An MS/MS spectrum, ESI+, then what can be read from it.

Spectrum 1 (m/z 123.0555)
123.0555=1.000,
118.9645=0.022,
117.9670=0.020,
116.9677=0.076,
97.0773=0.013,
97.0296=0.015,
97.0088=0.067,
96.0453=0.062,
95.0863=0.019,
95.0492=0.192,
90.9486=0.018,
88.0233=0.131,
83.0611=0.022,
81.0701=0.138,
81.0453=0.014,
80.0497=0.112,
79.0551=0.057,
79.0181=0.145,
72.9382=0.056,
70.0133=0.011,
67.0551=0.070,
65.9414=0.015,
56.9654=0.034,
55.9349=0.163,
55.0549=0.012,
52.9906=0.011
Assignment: Likely formula C6H6N2O ([M+H]+, ion C6H7N2O+). RT = 0.2 min

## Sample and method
Source: Mus musculus
Instrument: Q-Exactive
Preparation in this study: Small molecules extracted from frozen mesenteric lymph nodes; analysed on a Q-Exactive mass spectrometer.
Genotype: LDLR knockout
Time: 4 weeks
Treatment: room air control
Medium: high-fat diet
Material: mesenteric lymph node
Latitude and longitude as deposited: 32.84 N, 117.26 W
Project: Mouse Mesenteric Lymph Node Metabolites
